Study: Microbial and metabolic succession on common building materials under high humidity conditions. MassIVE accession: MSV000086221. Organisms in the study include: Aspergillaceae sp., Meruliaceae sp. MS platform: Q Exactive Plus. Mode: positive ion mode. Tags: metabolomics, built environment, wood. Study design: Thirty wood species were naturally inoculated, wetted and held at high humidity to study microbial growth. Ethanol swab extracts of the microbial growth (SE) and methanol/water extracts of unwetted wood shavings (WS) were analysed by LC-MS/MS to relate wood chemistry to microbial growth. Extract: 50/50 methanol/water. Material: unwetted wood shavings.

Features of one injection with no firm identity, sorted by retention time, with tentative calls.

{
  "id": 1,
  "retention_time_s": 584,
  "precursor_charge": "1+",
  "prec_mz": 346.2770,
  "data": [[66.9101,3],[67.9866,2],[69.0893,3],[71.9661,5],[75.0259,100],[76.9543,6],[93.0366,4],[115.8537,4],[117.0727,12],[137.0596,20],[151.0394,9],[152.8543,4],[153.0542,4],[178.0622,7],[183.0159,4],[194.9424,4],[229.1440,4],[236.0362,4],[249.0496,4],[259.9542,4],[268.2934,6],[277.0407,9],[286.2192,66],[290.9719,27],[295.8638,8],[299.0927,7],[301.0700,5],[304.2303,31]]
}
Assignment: Precursor loses C3H6 to 304.2303. Candidate ion formulas, none certain: C19H40NO2S+ 0.11.

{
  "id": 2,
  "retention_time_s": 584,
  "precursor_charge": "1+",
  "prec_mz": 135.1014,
  "data": [[60.8883,2],[67.8982,3],[68.9959,3],[68.9992,4],[73.0647,100,"C4H9O+"],[74.0677,2],[74.9196,2],[89.0595,21,"C4H9O2+"],[89.8782,2],[89.8829,4]]
}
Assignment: Best ion formula, uncertain: C6H15O3+. This spectrum alone may not be enough to confirm it.
Possible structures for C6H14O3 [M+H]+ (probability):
  24% 2-(2-Ethoxyethoxy)ethanol, CCOCCOCCO
  76% other

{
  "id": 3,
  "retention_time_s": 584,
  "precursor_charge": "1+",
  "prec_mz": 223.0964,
  "data": [[73.0645,3],[97.9686,2],[113.9635,6],[137.9639,2],[141.9585,8],[143.8558,7],[149.0228,100,"C8H5O3+"],[150.0265,5],[177.0540,10,"C10H9O3+"],[187.0746,15,"C12H11O2+"]]
}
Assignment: [M+H]+ of C12H14O4; best candidate, uncertain: Diethyl phthalate, CCOC(=O)c1ccccc1C(=O)OCC. Class: Benzene and substituted derivatives.
Possible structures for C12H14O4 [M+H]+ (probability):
  61% Diethyl phthalate, CCOC(=O)c1ccccc1C(=O)OCC
  39% other

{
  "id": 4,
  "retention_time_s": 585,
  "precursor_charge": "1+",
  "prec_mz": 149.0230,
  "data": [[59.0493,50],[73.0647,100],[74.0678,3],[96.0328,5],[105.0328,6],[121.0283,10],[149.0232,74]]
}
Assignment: Composition C8H5O3+; not identified further. Possibly formed in the source. Some main peaks are unassigned, so the spectrum may be mixed.

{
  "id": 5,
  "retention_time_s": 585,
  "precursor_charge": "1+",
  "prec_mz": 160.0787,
  "data": [[74.0418,12],[75.0260,65,"C3H7S+"],[92.0524,44,"C3H10NS+"],[93.0362,3],[95.0854,2],[103.0543,2],[105.0696,11],[114.0909,9,"C6H12NO+"],[115.0542,2],[117.0705,4],[118.0316,100,"C4H8NOS+"],[130.0413,8],[133.0646,18],[136.0421,13],[160.0769,4]]
}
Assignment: Best ion formula, uncertain: C7H14NOS+.

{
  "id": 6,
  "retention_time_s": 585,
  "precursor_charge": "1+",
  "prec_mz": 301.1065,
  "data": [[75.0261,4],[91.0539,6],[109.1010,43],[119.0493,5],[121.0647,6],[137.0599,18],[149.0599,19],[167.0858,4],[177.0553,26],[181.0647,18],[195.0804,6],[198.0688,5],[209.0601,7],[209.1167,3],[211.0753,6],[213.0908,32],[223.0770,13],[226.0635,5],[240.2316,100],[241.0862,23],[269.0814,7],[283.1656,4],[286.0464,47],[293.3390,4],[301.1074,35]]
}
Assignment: Composition C17H17O5+; not identified further. This scan alone may not settle the call.

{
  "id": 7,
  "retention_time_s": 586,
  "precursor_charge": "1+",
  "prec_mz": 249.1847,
  "data": [[81.0693,3],[94.0285,8],[117.0691,3],[118.0775,27,"C9H10+•"],[133.0646,3],[133.1010,2],[149.0226,4],[159.0438,11],[159.0801,2],[160.1247,7],[161.0958,100,"C11H13O+"],[162.0988,8],[167.0849,3],[171.0792,2],[175.0391,2],[176.1192,3],[189.0541,2],[195.0804,7],[213.0910,3],[231.0647,10],[231.1017,3]]
}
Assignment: Composition C16H25O2+; not identified further. This scan alone may not settle the call.
Possible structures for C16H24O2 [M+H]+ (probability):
  17% [2-(Dimethoxymethyl)-1-heptenyl]benzene, CCCCCC(=Cc1ccccc1)C(OC)OC
  83% other

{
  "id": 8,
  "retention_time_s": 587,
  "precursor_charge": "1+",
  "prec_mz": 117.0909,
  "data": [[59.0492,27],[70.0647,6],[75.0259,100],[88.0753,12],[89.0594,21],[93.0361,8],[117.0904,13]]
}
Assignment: Composition C6H13O2+; not identified further. Possibly formed in the source. Some main peaks are unassigned, so the spectrum may be mixed.

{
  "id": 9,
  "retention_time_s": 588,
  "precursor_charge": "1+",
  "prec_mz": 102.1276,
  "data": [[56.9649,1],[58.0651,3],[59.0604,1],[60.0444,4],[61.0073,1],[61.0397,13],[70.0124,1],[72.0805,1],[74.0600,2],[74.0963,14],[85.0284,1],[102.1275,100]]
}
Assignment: [M+H]+ of C6H15N; best candidate, uncertain: Triethylamine, CCN(CC)CC.

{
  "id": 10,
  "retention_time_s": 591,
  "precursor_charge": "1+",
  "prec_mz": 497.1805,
  "data": [[137.0499,13],[137.0592,100,"C8H9O2+"],[147.0437,12,"C9H7O2+"],[149.0593,10,"C9H9O2+"],[151.0386,15,"C8H7O3+"],[177.0548,34,"C10H9O3+"],[227.1480,9],[239.0700,10,"C15H11O3+"],[243.1016,13,"C15H15O3+"],[254.7719,8],[256.1086,12,"C16H16O3+•"],[269.0797,12,"C16H13O4+"],[270.1756,8],[284.8826,9],[299.0917,19,"C17H15O5+"],[311.0922,10,"C18H15O5+"],[315.1637,9],[317.1681,10],[320.6706,9],[322.7285,13],[347.4246,8],[352.8976,9],[360.4132,10],[367.1560,9],[411.9984,12],[431.1797,9],[471.9743,11],[472.0494,10]]
}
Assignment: Best ion formula, uncertain: C27H29O9+.

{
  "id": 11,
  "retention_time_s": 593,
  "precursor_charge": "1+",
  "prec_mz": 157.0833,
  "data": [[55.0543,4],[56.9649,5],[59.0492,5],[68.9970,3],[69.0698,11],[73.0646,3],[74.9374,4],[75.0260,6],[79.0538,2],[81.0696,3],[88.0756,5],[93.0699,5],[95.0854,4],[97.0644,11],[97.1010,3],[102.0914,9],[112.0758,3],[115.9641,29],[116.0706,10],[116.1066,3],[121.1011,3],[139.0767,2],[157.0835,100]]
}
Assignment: Small ions: 116.0706 C5H10NO2+, 112.0758 C6H10NO+, 88.0756 C4H10NO+, 59.0492 C3H7O+.

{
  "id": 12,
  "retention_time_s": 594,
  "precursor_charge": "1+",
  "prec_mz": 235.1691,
  "data": [[79.0542,12,"C6H7+"],[81.0696,26,"C6H9+"],[89.0593,55],[95.0854,38,"C7H11+"],[105.0697,26,"C8H9+"],[107.0852,46,"C8H11+"],[109.1010,26,"C8H13+"],[111.0805,23,"C7H11O+"],[119.0854,38,"C9H11+"],[123.0803,52,"C8H11O+"],[131.0854,21,"C10H11+"],[133.1008,37,"C10H13+"],[147.0801,21,"C10H11O+"],[155.0700,34],[157.1009,45,"C12H13+"],[159.1165,28,"C12H15+"],[167.0701,21],[173.0805,47],[175.0750,100],[175.1477,92,"C13H19+"],[187.0750,35],[199.1475,18,"C15H19+"],[203.0703,28],[217.1057,63],[217.1582,59,"C15H21O+"],[218.1109,21],[219.1014,29],[235.1684,57,"C15H23O2+ (precursor)"]]
}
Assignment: Composition C15H23O2+; not identified further.

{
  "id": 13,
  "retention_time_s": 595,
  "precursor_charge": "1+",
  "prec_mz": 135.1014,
  "data": [[68.9959,3],[73.0646,100,"C4H9O+ (piece *CCOCC)"],[74.0678,3],[74.9172,7],[89.0595,21,"C4H9O2+"]]
}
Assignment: Likely 2-(2-Ethoxyethoxy)ethanol, CCOCCOCCO (C6H14O3, [M+H]+). Class: Organooxygen compounds.
Possible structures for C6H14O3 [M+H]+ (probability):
  80% 2-(2-Ethoxyethoxy)ethanol, CCOCCOCCO
  20% other

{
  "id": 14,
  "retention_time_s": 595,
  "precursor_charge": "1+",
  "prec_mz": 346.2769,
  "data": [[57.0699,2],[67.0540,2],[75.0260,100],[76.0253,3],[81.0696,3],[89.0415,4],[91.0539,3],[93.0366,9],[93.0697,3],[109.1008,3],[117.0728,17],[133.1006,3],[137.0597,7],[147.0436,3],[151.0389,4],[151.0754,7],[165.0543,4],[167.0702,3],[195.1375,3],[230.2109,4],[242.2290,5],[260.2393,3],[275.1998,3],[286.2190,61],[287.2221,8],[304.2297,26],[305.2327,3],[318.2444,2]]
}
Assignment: Precursor loses C3H6 to 304.2297. Candidate ion formulas, none certain: C19H40NO2S+ 0.13.

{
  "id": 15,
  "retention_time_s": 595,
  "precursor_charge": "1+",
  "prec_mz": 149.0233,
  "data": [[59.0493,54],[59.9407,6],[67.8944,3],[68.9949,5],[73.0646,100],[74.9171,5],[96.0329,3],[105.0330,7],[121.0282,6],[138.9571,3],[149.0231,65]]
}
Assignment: Composition C8H5O3+; not identified further. Possibly formed in the source. Some main peaks are unassigned, so the spectrum may be mixed.
